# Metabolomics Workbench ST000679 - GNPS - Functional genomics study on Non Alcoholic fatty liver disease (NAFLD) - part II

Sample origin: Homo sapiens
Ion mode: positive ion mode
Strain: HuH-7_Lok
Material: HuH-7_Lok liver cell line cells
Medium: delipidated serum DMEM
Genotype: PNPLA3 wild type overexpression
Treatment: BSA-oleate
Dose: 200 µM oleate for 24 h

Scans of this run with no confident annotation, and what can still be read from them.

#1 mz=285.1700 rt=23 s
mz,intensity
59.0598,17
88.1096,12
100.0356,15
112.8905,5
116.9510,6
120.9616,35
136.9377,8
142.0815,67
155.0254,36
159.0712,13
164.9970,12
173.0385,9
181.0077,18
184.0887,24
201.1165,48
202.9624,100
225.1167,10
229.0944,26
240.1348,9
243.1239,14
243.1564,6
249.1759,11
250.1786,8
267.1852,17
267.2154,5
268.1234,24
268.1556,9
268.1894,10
Mass differences fit C3H6 to 243.1239. Small ions: 59.0598 C2H7N2+. Formula: undetermined. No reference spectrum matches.

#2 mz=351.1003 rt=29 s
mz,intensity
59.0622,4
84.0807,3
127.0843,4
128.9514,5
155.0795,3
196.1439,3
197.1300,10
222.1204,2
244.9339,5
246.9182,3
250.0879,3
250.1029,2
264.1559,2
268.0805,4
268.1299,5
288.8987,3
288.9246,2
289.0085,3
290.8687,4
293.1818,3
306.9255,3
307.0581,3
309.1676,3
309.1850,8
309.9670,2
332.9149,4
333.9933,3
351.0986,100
Small ions: 84.0807 C5H10N+. Formula: undetermined. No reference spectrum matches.

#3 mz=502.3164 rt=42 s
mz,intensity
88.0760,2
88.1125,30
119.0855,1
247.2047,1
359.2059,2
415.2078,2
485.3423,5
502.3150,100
Small ions: 88.1125 C5H14N+, 88.0760 C4H10NO+. Tentative formulas, best first: C29H44NO6+ (score 0.42, explains 76%); C22H49NO9P+ (score 0.14, explains 81%). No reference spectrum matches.

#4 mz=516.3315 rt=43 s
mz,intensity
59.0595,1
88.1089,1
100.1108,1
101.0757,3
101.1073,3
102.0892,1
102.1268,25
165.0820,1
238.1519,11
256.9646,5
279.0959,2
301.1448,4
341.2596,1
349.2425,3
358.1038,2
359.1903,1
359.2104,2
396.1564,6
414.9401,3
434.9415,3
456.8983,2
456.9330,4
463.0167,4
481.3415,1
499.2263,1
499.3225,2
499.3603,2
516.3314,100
Small ions: 102.1268 C6H16N+, 101.1073 C5H13N2+, 59.0595 C2H7N2+. Formula: undetermined. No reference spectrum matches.

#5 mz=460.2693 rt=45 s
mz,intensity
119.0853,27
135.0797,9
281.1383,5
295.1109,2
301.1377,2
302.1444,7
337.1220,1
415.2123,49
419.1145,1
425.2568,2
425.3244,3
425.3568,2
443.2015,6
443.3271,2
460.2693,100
Best ion formula, uncertain: C26H38NO6+.
Assigned peaks: 119.0853 C9H11+; 135.0797 C9H11O+; 281.1383 C15H21O5+ loss of C11H17NO; 415.2123 C24H31O6+ loss of C2H7N; 460.2693 precursor

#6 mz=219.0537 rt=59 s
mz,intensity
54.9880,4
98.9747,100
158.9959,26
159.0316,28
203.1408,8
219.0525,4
Reads as metal adduct ion.

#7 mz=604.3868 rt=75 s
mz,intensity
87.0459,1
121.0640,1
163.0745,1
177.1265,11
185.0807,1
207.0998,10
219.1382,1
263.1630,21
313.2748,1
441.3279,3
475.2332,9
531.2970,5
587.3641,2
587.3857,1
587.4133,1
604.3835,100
Likely Cc1cc(CCC(=O)OCCOCCOCCOC(=O)CCc2cc(C)c(O)c(C(C)(C)C)c2)cc(C(C)(C)C)c1O (C34H50O8, [M+NH4]+). Likely class: Benzene and substituted derivatives.
Assigned peaks: 121.0640 C8H9O+; 163.0745 C10H11O2+; 177.1265 C12H17O+; 207.0998 C12H15O3+; 219.1382 C14H19O2+; 263.1630 C16H23O3+; 475.2332 C26H35O8+ loss of C8H19N; 531.2970 C30H43O8+ loss of C4H11N; 604.3835 precursor
Possible structures for C34H50O8 [M+NH4]+ (probability): 81% Cc1cc(CCC(=O)OCCOCCOCCOC(=O)CCc2cc(C)c(O)c(C(C)(C)C)c2)cc(C(C)(C)C)c1O; 5% Cc1cc(O)c(C(C)(C)C)cc1CCC(=O)OCCOCCOCCOC(=O)CCc1cc(C(C)(C)C)c(O)cc1C; 14% other

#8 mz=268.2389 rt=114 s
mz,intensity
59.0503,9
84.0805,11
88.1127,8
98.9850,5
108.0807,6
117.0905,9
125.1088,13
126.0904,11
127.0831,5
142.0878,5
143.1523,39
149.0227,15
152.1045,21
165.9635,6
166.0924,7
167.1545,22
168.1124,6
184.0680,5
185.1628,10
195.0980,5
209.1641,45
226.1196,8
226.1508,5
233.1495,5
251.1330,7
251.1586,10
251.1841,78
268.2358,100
Mass differences fit C3H9N to 209.1641. Small ions: 167.1545 C10H19N2+, 125.1088 C7H13N2+, 88.1127 C5H14N+, 84.0805 C5H10N+, 59.0503 C3H7O+. Formula: undetermined. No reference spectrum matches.

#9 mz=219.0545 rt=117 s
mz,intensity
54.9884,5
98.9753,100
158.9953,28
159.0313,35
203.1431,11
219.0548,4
Reads as metal adduct ion.

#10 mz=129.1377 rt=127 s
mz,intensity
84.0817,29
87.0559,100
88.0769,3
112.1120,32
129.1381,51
Mass differences fit NH3 to 112.1120. Small ions: 112.1120 C7H14N+, 84.0817 C5H10N+. Formula: undetermined. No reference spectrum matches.

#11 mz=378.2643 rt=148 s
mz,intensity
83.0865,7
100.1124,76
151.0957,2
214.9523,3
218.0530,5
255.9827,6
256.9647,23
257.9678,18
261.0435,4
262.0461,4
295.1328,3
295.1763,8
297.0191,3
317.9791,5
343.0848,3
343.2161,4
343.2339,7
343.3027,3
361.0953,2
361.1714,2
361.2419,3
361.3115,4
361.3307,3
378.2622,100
Ion C22H36NO4+, likely [M+H]+ of C22H35NO4; structure open. Likely class: Benzene and substituted derivatives.
Assigned peaks: 83.0865 C6H11+; 100.1124 C6H14N+; 378.2622 precursor
Possible structures for C22H35NO4 [M+H]+ (probability): 16% CCCCCCCCOC(=O)c1ccccc1C(=O)OCCN(CC)CC; 84% other

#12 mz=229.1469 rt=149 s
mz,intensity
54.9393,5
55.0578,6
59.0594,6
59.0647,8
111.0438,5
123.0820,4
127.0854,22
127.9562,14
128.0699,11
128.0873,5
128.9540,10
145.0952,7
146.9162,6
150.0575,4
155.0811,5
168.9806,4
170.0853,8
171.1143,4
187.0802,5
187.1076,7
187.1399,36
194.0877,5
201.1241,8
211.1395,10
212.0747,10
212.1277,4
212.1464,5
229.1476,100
Small ions: 123.0820 C8H11O+, 59.0594 C2H7N2+. Formula: undetermined. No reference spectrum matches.

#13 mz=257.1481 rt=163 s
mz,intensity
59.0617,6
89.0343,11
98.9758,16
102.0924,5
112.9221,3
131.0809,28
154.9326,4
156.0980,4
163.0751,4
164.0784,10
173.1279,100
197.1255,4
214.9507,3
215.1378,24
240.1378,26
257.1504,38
Mass differences fit C2H2O to 215.1378. Small ions: 102.0924 C5H12NO+, 59.0617 C2H7N2+. Tentative formulas, best first: C12H21N2O4+ (score 0.11, explains 61%). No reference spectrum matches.

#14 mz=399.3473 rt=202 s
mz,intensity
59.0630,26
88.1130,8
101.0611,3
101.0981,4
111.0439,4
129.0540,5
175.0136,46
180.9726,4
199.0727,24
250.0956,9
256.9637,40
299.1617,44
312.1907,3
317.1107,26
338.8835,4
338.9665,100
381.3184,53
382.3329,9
Best ion formula, uncertain: C24H47O4+. Another ion of the same compound would help confirm this.

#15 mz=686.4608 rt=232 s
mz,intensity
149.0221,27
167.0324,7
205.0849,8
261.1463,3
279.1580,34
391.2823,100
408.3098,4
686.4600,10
Best ion formula, uncertain: C40H64NO8+. Another ion of the same compound would help confirm this.
Assigned peaks: 149.0221 C8H5O3+; 167.0324 C8H7O4+; 205.0849 C12H13O3+; 279.1580 C16H23O4+; 391.2823 C24H39O4+; 408.3098 C24H42NO4+; 686.4600 precursor

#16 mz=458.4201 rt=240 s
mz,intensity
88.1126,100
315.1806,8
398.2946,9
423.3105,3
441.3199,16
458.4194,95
Small ions: 88.1126 C5H14N+. Tentative formulas, best first: C27H56NO4+ (score 0.70, explains 48%). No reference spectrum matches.

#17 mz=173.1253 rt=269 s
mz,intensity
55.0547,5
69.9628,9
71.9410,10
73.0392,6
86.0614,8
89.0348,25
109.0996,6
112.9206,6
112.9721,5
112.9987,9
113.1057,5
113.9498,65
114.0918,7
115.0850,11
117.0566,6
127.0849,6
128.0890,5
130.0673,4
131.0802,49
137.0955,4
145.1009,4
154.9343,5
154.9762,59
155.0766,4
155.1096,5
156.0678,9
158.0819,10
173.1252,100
Small ions: 131.0802 C5H11N2O2+, 115.0850 C5H11N2O+, 113.1057 C6H13N2+. Formula: undetermined. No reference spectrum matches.

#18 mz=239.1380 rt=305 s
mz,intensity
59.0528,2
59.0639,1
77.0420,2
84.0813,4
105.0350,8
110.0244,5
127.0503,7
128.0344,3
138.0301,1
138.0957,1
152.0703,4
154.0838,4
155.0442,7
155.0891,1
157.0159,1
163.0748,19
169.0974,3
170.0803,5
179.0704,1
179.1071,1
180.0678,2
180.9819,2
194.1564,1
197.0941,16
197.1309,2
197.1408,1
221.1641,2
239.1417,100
Small ions: 128.0344 C5H6NO3+, 110.0244 C5H4NO2+, 84.0813 C5H10N+. Formula: undetermined. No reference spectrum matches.

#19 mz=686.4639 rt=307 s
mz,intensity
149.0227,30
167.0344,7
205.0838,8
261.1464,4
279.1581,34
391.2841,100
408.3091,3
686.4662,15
Best ion formula, uncertain: C40H64NO8+. Another ion of the same compound would help confirm this.
Assigned peaks: 149.0227 C8H5O3+; 167.0344 C8H7O4+; 205.0838 C12H13O3+; 279.1581 C16H23O4+; 391.2841 C24H39O4+; 686.4662 precursor
